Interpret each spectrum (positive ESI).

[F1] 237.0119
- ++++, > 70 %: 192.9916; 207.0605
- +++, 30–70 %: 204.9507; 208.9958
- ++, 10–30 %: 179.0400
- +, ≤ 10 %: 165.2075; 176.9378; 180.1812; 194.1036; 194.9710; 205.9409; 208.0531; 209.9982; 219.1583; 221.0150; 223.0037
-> Reads as inorganic or metal-containing ion. This scan alone may not settle the call. (p = 0.78). RT 12.0 min.

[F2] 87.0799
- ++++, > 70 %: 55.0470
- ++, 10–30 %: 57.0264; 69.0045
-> Best ion formula, uncertain: C5H11O+. Some main peaks are unassigned, so the spectrum may be mixed. RT 12.0 min.

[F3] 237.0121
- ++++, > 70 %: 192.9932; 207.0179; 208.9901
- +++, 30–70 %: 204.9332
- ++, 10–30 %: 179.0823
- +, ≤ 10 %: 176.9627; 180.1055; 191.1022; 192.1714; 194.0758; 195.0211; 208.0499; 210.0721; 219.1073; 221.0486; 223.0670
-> Reads as inorganic or metal-containing ion. This scan alone may not settle the call. (p = 0.78). RT 12.0 min.

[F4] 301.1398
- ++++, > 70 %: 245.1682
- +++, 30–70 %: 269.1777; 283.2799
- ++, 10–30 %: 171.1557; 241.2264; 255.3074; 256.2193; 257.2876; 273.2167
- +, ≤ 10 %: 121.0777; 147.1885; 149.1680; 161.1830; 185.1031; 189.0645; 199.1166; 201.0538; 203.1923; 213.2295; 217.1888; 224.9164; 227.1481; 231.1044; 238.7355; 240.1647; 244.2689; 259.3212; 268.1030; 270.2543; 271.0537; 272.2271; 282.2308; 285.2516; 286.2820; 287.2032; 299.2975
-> The ion is C16H22NaO4+. Another ion of the same compound would help confirm this. Some main peaks are unassigned, so the spectrum may be mixed. RT 12.0 min.

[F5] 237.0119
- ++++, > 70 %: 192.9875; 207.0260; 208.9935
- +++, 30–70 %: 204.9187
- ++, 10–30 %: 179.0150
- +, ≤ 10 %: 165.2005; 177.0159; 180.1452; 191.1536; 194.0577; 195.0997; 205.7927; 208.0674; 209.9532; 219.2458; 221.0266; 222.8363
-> Reads as inorganic or metal-containing ion. This scan alone may not settle the call. (p = 0.78). RT 12.0 min.

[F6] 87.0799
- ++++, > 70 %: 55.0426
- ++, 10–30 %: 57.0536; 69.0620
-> The ion is C5H11O+. This scan alone may not settle the call. Some main peaks are unassigned, so the spectrum may be mixed. RT 12.0 min.

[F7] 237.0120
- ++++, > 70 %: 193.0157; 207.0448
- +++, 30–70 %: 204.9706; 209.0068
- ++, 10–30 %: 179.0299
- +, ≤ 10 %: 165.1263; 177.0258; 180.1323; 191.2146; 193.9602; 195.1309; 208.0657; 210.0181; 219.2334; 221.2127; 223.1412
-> Reads as inorganic or metal-containing ion. This scan alone may not settle the call. (p = 0.78). RT 12.0 min.

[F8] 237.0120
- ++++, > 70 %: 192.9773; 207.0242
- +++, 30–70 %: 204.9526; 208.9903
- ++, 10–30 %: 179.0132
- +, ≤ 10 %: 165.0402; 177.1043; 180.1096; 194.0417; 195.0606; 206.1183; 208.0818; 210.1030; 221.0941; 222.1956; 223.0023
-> Reads as inorganic or metal-containing ion. This scan alone may not settle the call. (p = 0.78). RT 12.1 min.

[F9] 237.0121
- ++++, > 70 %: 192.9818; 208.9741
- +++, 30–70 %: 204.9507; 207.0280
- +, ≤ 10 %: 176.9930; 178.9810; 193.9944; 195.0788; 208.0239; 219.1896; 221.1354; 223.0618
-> Reads as inorganic or metal-containing ion. (p = 0.80). RT 12.1 min.

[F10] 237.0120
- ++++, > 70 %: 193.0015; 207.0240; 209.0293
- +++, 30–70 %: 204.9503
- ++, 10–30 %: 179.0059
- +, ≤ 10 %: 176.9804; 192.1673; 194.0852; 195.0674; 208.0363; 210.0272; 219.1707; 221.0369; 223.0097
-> Reads as inorganic or metal-containing ion. This scan alone may not settle the call. (p = 0.78). RT 12.1 min.

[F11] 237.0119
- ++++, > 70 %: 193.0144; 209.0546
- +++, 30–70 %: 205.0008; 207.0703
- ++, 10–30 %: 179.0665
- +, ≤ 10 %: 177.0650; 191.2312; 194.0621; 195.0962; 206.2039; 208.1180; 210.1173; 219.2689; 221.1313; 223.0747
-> Reads as inorganic or metal-containing ion. This scan alone may not settle the call. (p = 0.78). RT 12.1 min.

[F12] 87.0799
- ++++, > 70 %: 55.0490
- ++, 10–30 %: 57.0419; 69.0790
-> Best ion formula, uncertain: C5H11O+. This scan alone may not settle the call. Some main peaks are unassigned, so the spectrum may be mixed. RT 12.1 min.

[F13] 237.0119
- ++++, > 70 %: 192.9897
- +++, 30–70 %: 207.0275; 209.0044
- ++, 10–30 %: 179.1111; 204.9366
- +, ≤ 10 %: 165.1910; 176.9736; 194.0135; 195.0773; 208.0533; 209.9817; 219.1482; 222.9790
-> Reads as inorganic or metal-containing ion. This scan alone may not settle the call. (p = 0.78). RT 12.2 min.

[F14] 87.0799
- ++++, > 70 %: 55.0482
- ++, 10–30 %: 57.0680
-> Best ion formula, uncertain: C5H11O+. This scan alone may not settle the call. Some main peaks are unassigned, so the spectrum may be mixed. RT 12.2 min.

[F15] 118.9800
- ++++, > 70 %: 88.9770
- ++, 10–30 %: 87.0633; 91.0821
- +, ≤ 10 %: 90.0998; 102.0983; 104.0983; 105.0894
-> Reads as inorganic or metal-containing ion. This scan alone may not settle the call. (p = 0.78). RT 12.5 min.

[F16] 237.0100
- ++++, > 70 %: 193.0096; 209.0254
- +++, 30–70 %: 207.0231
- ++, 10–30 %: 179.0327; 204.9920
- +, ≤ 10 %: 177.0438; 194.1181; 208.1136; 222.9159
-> Reads as inorganic or metal-containing ion. This scan alone may not settle the call. (p = 0.66). RT 12.5 min.

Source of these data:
Organism: Homo sapiens
MS platform: LTQ Orbitrap Velos (Thermo Scientific)
Material: maternal plasma
Dataset: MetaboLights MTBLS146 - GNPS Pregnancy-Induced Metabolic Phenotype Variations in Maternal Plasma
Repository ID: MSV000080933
